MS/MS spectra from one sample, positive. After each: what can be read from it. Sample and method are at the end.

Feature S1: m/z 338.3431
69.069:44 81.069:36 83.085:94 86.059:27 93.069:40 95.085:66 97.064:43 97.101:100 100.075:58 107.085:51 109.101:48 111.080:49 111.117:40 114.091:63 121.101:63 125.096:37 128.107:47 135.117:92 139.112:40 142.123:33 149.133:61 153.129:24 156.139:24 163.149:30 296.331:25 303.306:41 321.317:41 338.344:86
C22H44NO+; most likely C22H43NO as [M+H]+. No structure assigned. Class: Fatty Acyls. (p = 0.97). Elutes at 9.2 min.
Assigned peaks: 69.069 = C5H9+; 81.069 = C6H9+; 83.085 = C6H11+; 86.059 = C4H8NO+; 93.069 = C7H9+; 95.085 = C7H11+; 97.064 = C6H9O+; 97.101 = C7H13+; 100.075 = C5H10NO+; 107.085 = C8H11+; 109.101 = C8H13+; 111.080 = C7H11O+; 111.117 = C8H15+; 114.091 = C6H12NO+; 121.101 = C9H13+; 125.096 = C8H13O+; 128.107 = C7H14NO+; 135.117 = C10H15+; 139.112 = C9H15O+; 142.123 = C8H16NO+; 149.133 = C11H17+; 156.139 = C9H18NO+; 163.149 = C12H19+; 296.331 = C20H42N+; 303.306 = C22H39+; 321.317 = C22H41O+; 338.344 = precursor

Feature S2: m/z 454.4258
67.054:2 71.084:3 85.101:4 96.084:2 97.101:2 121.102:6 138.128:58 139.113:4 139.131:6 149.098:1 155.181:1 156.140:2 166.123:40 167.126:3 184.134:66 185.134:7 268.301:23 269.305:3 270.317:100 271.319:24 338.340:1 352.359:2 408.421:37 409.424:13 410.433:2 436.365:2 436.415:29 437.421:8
[M+H]+ of C28H55NO3; a weak lead is 10-(octadecylamino)-10-oxodecanoic acid, CCCCCCCCCCCCCCCCCCNC(=O)CCCCCCCCC(=O)O or something close to it. Class: Fatty Acyls. (p = 0.69). Elutes at 9.2 min.
Structure candidates for C28H55NO3 [M+H]+, most likely first: 10-(octadecylamino)-10-oxodecanoic acid, CCCCCCCCCCCCCCCCCCNC(=O)CCCCCCCCC(=O)O (0.69); not listed (0.31)
Assigned peaks: 121.102 = C9H13+; 138.128 = C9H16N+; 166.123 = C10H16NO+; 184.134 = C10H18NO2+; 268.301 = C18H38N+; 270.317 = C18H40N+; 408.421 = C27H54NO+; 436.415 = C28H54NO2+

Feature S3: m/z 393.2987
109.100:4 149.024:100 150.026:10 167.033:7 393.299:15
C22H42NaO4+; most likely C22H42O4 as [M+Na]+. No structure assigned. Elutes at 9.3 min.

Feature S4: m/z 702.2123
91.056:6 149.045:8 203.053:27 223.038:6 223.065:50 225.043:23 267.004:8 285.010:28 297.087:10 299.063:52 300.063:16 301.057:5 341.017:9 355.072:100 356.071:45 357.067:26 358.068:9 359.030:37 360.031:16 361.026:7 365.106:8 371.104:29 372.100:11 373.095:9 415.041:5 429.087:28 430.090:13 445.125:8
Likely siloxane background ion. (p = 0.95). Elutes at 9.6 min.

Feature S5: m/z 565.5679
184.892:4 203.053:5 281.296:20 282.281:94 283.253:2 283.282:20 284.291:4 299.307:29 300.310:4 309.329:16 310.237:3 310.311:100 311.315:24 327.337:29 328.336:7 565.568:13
[M+H]+ of C36H72N2O2; probably N-[2-(hexadecanoylamino)ethyl]octadecanamide, CCCCCCCCCCCCCCCCCC(=O)NCCNC(=O)CCCCCCCCCCCCCCC or a near isomer. Class: Fatty Acyls. (p = 0.73). Elutes at 9.8 min.
Structure candidates for C36H72N2O2 [M+H]+, most likely first: N-[2-(hexadecanoylamino)ethyl]octadecanamide, CCCCCCCCCCCCCCCCCC(=O)NCCNC(=O)CCCCCCCCCCCCCCC (0.73); not listed (0.27)
Assigned peaks: 281.296 = C18H37N2+; 282.281 = C18H36NO+; 299.307 = C18H39N2O+; 310.311 = C20H40NO+; 327.337 = C20H43N2O+; 565.568 = precursor

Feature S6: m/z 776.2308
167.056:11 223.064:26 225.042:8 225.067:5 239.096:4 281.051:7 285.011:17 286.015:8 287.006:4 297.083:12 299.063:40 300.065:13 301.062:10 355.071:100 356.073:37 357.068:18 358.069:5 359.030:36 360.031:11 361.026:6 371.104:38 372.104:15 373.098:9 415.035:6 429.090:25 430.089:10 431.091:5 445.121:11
Likely siloxane background ion. (p = 0.95). Elutes at 10.1 min.

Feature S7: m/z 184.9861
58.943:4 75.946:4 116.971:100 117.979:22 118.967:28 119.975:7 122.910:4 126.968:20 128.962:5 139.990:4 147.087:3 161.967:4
Likely inorganic or metal-containing ion. (p = 0.80). Elutes at 10.1 min.

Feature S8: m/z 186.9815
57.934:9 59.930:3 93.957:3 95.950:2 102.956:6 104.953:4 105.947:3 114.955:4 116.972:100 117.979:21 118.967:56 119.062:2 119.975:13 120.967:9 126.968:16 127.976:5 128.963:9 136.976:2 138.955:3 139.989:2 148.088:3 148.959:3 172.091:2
Likely inorganic or metal-containing ion. (p = 0.80). Elutes at 10.5 min.

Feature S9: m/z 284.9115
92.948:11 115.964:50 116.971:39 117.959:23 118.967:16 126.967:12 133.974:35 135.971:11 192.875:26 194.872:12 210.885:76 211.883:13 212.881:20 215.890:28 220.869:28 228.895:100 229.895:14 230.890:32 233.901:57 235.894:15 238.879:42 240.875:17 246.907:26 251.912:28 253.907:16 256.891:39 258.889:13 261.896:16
Likely inorganic or metal-containing ion. (p = 0.80). Elutes at 10.5 min.

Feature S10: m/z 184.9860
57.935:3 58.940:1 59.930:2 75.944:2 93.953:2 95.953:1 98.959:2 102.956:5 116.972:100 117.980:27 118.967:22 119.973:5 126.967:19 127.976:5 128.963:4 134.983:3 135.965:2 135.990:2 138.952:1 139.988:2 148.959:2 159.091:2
Likely inorganic or metal-containing ion. (p = 0.80). Elutes at 10.7 min.

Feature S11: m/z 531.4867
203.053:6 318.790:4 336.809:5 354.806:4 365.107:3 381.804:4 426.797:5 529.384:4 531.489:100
Ion formula C32H64N2NaO2+; adduct and structure open. This ion alone may not settle the call. Elutes at 10.7 min.

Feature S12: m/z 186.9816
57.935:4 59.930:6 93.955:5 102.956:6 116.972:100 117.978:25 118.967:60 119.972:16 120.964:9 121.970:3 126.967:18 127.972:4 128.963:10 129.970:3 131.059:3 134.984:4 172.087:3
Likely inorganic or metal-containing ion. (p = 0.80). Elutes at 11.0 min.

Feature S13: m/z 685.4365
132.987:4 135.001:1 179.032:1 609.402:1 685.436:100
Best ion formula, uncertain: C42H63NaO4P+. This ion alone may not settle the call. Elutes at 11.4 min.

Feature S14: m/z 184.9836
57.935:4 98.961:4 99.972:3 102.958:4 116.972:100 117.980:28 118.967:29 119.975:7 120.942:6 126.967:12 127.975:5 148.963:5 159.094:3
Likely inorganic or metal-containing ion. (p = 0.80). Elutes at 11.5 min.

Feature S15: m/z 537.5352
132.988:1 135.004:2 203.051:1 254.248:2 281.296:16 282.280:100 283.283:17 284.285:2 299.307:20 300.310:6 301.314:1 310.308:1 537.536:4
[M+H]+ of C34H68N2O2; a weak lead is N-[2-(hexadecanoylamino)ethyl]hexadecanamide, CCCCCCCCCCCCCCCC(=O)NCCNC(=O)CCCCCCCCCCCCCCC or something close to it. Class: Fatty Acyls. (p = 0.68). Elutes at 11.5 min.
Structure candidates for C34H68N2O2 [M+H]+, most likely first: N-[2-(hexadecanoylamino)ethyl]hexadecanamide, CCCCCCCCCCCCCCCC(=O)NCCNC(=O)CCCCCCCCCCCCCCC (0.68); not listed (0.32)
Assigned peaks: 281.296 = C18H37N2+; 282.280 = C18H36NO+; 299.307 = C18H39N2O+; 537.536 = precursor

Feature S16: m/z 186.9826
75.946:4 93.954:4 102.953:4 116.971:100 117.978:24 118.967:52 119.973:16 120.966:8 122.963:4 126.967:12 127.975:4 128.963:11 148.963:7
Likely inorganic or metal-containing ion. (p = 0.80). Elutes at 11.6 min.

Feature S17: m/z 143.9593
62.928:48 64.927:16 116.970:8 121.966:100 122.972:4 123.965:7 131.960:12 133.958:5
Likely inorganic or metal-containing ion. (p = 0.80). Elutes at 11.6 min.

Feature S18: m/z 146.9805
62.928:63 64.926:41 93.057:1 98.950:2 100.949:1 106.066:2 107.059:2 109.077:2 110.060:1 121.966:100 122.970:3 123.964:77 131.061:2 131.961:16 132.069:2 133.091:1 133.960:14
Likely inorganic or metal-containing ion. (p = 0.80). Elutes at 12.1 min.

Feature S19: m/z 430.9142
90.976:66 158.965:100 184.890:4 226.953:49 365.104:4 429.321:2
Likely inorganic or metal-containing ion. (p = 0.80). Elutes at 12.1 min.

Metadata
Instrument: maXis
Sample: run type: blank
Repository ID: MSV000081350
